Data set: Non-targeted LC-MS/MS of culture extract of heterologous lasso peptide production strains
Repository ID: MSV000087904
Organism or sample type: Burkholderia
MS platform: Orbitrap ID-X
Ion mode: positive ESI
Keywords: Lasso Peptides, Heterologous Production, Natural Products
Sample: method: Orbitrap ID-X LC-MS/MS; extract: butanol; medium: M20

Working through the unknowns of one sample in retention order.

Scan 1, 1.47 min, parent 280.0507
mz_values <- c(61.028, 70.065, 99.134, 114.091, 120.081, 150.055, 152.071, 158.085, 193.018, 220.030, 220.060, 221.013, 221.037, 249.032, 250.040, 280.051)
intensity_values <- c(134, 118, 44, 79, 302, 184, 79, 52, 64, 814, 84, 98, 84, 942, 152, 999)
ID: Best ion formula, uncertain: C11H16Cl2NO3+. (p = 0.81).
Fragment ions: 61.028 C2H5O2+ | 70.065 C4H8N+ | 114.091 C6H12NO+ | 120.081 C8H10N+ | 150.055 C8H8NO2+ | 152.071 C8H10NO2+ | 193.018 C8H11Cl2O+ (loss of C3H5NO2) | 220.030 C9H12Cl2NO+ (loss of C2H4O2) | 221.013 C9H11Cl2O2+ (loss of C2H5NO) | 249.032 C10H13Cl2NO2+• | 250.040 C10H14Cl2NO2+ (loss of CH2O) | 280.051 C11H16Cl2NO3+ (precursor)

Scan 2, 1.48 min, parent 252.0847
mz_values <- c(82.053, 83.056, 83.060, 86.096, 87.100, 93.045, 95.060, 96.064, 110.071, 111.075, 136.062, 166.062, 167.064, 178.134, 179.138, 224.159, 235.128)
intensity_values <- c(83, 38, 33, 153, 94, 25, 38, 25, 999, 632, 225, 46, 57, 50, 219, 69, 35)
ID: Ion formula C10H15NNaO5+; adduct and structure open. Another ion of the same compound would help confirm this.

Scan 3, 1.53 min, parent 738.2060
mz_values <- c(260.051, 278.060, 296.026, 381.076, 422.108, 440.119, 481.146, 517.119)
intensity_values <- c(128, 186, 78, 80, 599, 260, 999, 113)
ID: Candidate ion formulas, none certain: C36H36NO16+ (100% of fragment height).

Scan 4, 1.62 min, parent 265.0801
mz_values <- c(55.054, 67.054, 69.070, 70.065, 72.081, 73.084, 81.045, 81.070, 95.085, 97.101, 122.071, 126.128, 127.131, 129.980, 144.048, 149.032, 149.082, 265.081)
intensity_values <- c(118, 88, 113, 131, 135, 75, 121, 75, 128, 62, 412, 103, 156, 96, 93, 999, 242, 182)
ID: Best ion formula, uncertain: C10H14N2NaO5+. The call may need more than this one scan. (p = 0.80).
Ranked candidates for C10H14N2O5 [M+Na]+: Thymidine, Cc1cn(C2CC(O)C(CO)O2)c(=O)[nH]c1=O (0.49) | Cc1cn(C2OCC(O)C2CO)c(=O)nc1O (0.03) | other (0.48)
Fragment ions: 55.054 C4H7+ | 67.054 C5H7+ | 69.070 C5H9+ | 70.065 C4H8N+ | 72.081 C4H10N+ | 81.045 C4H5N2+ | 81.070 C6H9+ | 95.085 C7H11+ | 97.101 C7H13+ | 149.032 C5H6N2NaO2+ | 265.081 C10H14N2NaO5+ (precursor)

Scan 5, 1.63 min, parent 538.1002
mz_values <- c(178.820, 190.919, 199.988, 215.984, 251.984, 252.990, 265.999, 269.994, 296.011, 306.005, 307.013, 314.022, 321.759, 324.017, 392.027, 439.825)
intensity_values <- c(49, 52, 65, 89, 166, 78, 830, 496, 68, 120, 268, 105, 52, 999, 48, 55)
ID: Candidate ion formulas, none certain: C18H29KNO13S+ (89% of fragment height).

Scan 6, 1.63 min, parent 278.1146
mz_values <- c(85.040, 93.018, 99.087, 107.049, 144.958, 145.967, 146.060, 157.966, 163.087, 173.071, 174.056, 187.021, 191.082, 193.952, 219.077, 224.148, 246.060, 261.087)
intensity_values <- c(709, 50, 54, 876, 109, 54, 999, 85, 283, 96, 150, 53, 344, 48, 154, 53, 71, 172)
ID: Likely formula C13H15N3O4 ([M+H]+, ion C13H16N3O4+). (p = 0.80).
Ranked candidates for C13H15N3O4 [M+H]+: NC(=O)CC1NC(=O)C(Cc2ccc(O)cc2)NC1=O (in silico) (0.18) | other (0.82)
Fragment ions: 85.040 C3H5N2O+ | 93.018 C2H5O4+ | 107.049 C7H7O+ | 146.060 C9H8NO+ | 163.087 C9H11N2O+ | 173.071 C10H9N2O+ | 174.056 C10H8NO2+ | 191.082 C10H11N2O2+ (loss of C3H5NO2) | 219.077 C11H11N2O3+ (loss of C2H5NO) | 261.087 C13H13N2O4+ (loss of NH3)

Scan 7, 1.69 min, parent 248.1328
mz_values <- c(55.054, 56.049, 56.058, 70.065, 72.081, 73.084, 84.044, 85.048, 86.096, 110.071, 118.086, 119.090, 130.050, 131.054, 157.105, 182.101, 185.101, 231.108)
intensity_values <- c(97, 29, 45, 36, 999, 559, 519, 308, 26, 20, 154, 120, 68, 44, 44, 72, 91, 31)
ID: Tentatively gamma-glutamylvaline, CC(C)C(NC(=O)CCC(N)C(=O)O)C(=O)O (C10H18N2O5, [M+H]+). The selected precursor is its M+1 isotope peak. (p = 0.65)

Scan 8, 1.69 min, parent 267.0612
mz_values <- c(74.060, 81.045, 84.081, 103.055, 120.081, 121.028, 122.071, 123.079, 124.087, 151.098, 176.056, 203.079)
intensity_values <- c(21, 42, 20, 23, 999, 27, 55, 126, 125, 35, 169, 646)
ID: No annotation.

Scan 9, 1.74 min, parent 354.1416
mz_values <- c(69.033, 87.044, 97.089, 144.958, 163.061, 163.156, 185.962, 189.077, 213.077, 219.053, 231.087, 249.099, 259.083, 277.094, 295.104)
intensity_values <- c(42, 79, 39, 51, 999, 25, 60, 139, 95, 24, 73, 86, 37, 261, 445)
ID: Best ion formula, uncertain: C14H20N5O6+. (p = 0.64).
Fragment ions: 69.033 C4H5O+ | 87.044 C4H7O2+ | 163.061 C7H7N4O+ | 189.077 C9H9N4O+ | 213.077 C11H9N4O+ | 249.099 C11H13N4O3+ | 277.094 C12H13N4O4+ (loss of C2H7NO2) | 295.104 C12H15N4O5+ (loss of C2H5NO)

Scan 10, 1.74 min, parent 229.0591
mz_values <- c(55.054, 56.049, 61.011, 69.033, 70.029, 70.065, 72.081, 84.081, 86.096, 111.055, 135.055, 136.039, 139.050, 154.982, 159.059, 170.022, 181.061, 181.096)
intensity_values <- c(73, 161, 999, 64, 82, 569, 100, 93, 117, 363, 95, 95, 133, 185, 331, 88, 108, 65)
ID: Low-mass fragments fit 139.050 C6H7N2O2+, 111.055 C5H7N2O+, 72.081 C4H10N+, 70.065 C4H8N+, 70.029 C3H4NO+, 56.049 C3H6N+, 55.054 C4H7+. Commonly read as 70.065 (proline immonium), though other structures fit.

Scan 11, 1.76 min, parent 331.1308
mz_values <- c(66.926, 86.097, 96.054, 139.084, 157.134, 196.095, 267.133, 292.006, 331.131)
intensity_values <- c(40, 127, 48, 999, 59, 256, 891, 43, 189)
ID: Likely formula C12H24N2O5S ([M+Na]+, ion C12H24N2NaO5S+). (p = 0.86).
Ranked candidates for C12H24N2O5S [M+Na]+: C[S+]([O-])CCNC(=O)CCNC(=O)C(O)C(C)(C)CO (in silico) (0.14) | other (0.86)
Fragment ions: 86.097 C5H12N+ | 139.084 C5H12N2NaO+ | 157.134 C8H17N2O+ | 196.095 C8H15NNaO3+ | 267.133 C11H20N2NaO4+ (loss of CH4OS) | 331.131 C12H24N2NaO5S+ (precursor)

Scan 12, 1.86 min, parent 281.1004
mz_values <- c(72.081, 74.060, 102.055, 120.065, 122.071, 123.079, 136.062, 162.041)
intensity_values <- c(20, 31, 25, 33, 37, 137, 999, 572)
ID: Tentatively 3-hydroxy-2-(7H-purin-6-ylcarbamoylamino)butanoic acid, CC(O)C(NC(=O)Nc1ncnc2nc[nH]c12)C(=O)O (C10H12N6O4, [M+H]+). (p = 0.66).
Ranked candidates for C10H12N6O4 [M+H]+: 3-hydroxy-2-(7H-purin-6-ylcarbamoylamino)butanoic acid, CC(O)C(NC(=O)Nc1ncnc2nc[nH]c12)C(=O)O (0.66) | other (0.34)
Fragment ions: 123.079 C6H9N3+• | 136.062 C5H6N5+ | 162.041 C6H4N5O+

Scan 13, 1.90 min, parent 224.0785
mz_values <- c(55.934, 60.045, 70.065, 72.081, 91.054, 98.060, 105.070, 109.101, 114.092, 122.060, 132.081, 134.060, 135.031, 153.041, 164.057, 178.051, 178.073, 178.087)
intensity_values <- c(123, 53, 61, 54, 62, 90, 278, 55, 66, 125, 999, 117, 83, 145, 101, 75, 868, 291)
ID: Ion formula C8H10N5O3+; adduct and structure open. This scan alone may not settle the call. Some main peaks are unassigned, so the spectrum may be mixed.

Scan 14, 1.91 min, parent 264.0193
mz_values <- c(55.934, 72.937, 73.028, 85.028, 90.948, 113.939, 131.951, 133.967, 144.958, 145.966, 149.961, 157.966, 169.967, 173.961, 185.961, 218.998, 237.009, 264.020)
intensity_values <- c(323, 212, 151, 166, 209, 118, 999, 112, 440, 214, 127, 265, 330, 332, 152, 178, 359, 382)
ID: Likely inorganic or metal-containing ion. (p = 0.80)

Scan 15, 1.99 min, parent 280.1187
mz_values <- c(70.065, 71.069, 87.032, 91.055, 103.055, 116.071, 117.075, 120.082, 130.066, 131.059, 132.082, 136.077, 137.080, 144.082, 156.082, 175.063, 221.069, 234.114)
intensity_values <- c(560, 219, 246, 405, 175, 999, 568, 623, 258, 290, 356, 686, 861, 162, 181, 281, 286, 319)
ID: Ion formula C14H18NO5+; adduct and structure open. This scan alone may not settle the call. (p = 0.98).
Fragment ions: 70.065 C4H8N+ | 91.055 C7H7+ | 103.055 C8H7+ | 116.071 C5H10NO2+ | 120.082 C8H10N+ | 130.066 C9H8N+ | 132.082 C9H10N+ | 136.077 C8H10NO+ | 137.080 C5H13O4+ | 144.082 C10H10N+ | 175.063 C10H9NO2+• | 221.069 C11H11NO4+•

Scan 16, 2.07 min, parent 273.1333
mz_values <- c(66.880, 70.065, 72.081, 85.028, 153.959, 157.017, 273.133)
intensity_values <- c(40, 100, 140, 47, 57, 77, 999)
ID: Best ion formula, uncertain: C12H18N4NaO2+. Another ion of the same compound would help confirm this. (p = 0.69).
Fragment ions: 70.065 C4H8N+ | 72.081 C4H10N+ | 85.028 C4H5O2+ | 273.133 C12H18N4NaO2+ (precursor)

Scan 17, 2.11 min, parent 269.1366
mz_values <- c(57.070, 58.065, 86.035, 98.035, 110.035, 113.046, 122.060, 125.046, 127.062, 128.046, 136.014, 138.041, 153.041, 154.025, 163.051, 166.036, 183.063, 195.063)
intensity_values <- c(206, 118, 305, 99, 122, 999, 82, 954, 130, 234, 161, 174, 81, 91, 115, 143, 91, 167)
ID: Best ion formula, uncertain: C10H17N6O3+. Another ion of the same compound would help confirm this. (p = 0.51).
Fragment ions: 57.070 C4H9+ | 58.065 C3H8N+ | 98.035 C3H4N3O+ | 110.035 C4H4N3O+ | 122.060 C7H8NO+ | 125.046 C4H5N4O+ | 127.062 C4H7N4O+ | 128.046 C4H6N3O2+ | 153.041 C5H5N4O2+ | 154.025 C5H4N3O3+ | 163.051 C8H7N2O2+ | 166.036 C5H4N5O2+ | 195.063 C6H7N6O2+ (loss of C4H10O)

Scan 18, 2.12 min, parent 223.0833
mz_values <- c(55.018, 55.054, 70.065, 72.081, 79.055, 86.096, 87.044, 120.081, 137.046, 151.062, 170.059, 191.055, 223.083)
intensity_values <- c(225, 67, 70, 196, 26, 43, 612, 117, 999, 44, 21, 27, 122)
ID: Likely formula C9H10N4O3 ([M+H]+, ion C9H11N4O3+). (p = 0.89).
Ranked candidates for C9H10N4O3 [M+H]+: methyl 3-(6-oxo-1H-purin-9-yl)propanoate, COC(=O)CCn1cnc2c(=O)[nH]cnc21 (0.14) | 9-[(2R,4S)-4-hydroxyoxolan-2-yl]-1H-purin-6-one, O=c1[nH]cnc2c1ncn2C1CC(O)CO1 (0.05) | 4-(6-oxo-1H-purin-9-yl)butanoic acid, O=C(O)CCCn1cnc2c(=O)[nH]cnc21 (0.04) | other (0.77)
Fragment ions: 55.018 C3H3O+ | 55.054 C4H7+ | 70.065 C4H8N+ | 87.044 C4H7O2+ | 120.081 C8H10N+ | 137.046 C5H5N4O+ (loss of C4H6O2) | 151.062 C6H7N4O+ (loss of C3H4O2) | 223.083 C9H11N4O3+ (precursor)

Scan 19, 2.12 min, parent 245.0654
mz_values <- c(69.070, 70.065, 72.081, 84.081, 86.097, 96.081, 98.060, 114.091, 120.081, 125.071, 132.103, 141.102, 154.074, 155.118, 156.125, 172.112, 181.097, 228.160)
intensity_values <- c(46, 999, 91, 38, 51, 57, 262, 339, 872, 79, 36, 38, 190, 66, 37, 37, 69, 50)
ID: Likely formula C9H10N4O3 ([M+Na]+, ion C9H10N4NaO3+). Another ion of the same compound would help confirm this. (p = 0.83).
Fragment ions: 69.070 C5H9+ | 70.065 C4H8N+ | 96.081 C6H10N+ | 98.060 C5H8NO+ | 120.081 C8H10N+ | 125.071 C6H9N2O+ | 154.074 C7H10N2O2+•

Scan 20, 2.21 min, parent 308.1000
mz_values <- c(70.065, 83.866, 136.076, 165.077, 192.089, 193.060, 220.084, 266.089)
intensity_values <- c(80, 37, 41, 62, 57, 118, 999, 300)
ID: Losses from the precursor: C2H2O to 266.089. Low-mass fragments fit 70.065 C4H8N+.

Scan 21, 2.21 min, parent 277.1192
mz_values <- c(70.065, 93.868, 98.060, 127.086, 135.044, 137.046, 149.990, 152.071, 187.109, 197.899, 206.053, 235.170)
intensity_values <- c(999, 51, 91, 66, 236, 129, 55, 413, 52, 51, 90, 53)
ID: Likely formula C14H16N2O4 ([M+H]+, ion C14H17N2O4+). (p = 0.79).
Ranked candidates for C14H16N2O4 [M+H]+: JS-3, O=C1NC(Cc2ccc(O)c(O)c2)C(=O)N2CCCC12 (0.36) | 2-[2-(2-carbamoylpyrrolidin-1-yl)-2-oxoethyl]benzoic acid, NC(=O)C1CCCN1C(=O)Cc1ccccc1C(=O)O (0.03) | other (0.61)
Fragment ions: 70.065 C4H8N+ | 98.060 C5H8NO+ | 127.086 C6H11N2O+ | 135.044 C8H7O2+ | 152.071 C8H10NO2+

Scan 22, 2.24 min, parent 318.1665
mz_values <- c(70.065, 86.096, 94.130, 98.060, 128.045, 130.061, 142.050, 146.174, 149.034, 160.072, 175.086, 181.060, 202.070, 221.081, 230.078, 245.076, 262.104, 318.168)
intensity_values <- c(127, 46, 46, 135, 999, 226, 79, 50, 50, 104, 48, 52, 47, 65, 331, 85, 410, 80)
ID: Likely formula C13H23N3O6 ([M+H]+, ion C13H24N3O6+). (p = 0.73).
Fragment ions: 70.065 C4H8N+ | 86.096 C5H12N+ | 98.060 C5H8NO+ | 128.045 C4H6N3O2+ | 130.061 C4H8N3O2+ | 142.050 C6H8NO3+ | 149.034 C7H5N2O2+ | 160.072 C5H10N3O3+ | 175.086 C10H11N2O+ | 202.070 C8H12NO5+ | 221.081 C12H13O4+ (loss of CH11N3O2) | 230.078 C8H12N3O5+ (loss of C5H12O) | 245.076 C9H13N2O6+ (loss of C4H11N) | 262.104 C9H16N3O6+ (loss of C4H8) | 318.168 C13H24N3O6+ (precursor)

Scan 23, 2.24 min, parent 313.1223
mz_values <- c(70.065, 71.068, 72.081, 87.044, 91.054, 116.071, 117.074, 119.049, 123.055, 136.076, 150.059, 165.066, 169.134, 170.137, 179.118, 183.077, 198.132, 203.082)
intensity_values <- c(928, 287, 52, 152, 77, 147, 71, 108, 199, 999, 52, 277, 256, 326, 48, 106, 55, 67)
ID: [M+H]+ of C14H20N2O4S; a weak lead is Tyr-Met, CSCCC(NC(=O)C(N)Cc1ccc(O)cc1)C(=O)O or something close to it. (p = 0.59).
Ranked candidates for C14H20N2O4S [M+H]+: Tyr-Met, CSCCC(NC(=O)C(N)Cc1ccc(O)cc1)C(=O)O (0.59) | other (0.41)
Fragment ions: 70.065 C4H8N+ | 72.081 C4H10N+ | 87.044 C4H7O2+ | 91.054 C7H7+ | 116.071 C5H10NO2+ | 119.049 C8H7O+ | 123.055 C6H7N2O+ | 136.076 C8H10NO+ | 150.059 C5H12NO2S+ | 165.066 C8H9N2O2+ | 169.134 C9H17N2O+ | 179.118 C10H15N2O+ | 183.077 C8H11N2O3+ | 198.132 C11H20NS+ | 203.082 C11H11N2O2+

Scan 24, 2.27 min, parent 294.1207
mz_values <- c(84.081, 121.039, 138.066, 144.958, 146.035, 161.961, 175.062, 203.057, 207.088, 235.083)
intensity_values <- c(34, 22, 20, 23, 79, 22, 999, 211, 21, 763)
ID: Best ion formula, uncertain: C12H16N5O4+. (p = 0.51).
Fragment ions: 146.035 C7H4N3O+ | 175.062 C8H7N4O+ | 203.057 C9H7N4O2+ (loss of C3H9NO2) | 235.083 C10H11N4O3+ (loss of C2H5NO)

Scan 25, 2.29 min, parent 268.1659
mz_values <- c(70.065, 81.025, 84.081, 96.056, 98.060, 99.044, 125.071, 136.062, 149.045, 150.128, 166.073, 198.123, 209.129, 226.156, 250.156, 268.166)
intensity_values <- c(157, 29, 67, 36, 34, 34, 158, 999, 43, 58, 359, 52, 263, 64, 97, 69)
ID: Ion formula C13H22N3O3+; adduct and structure open. This scan alone may not settle the call.
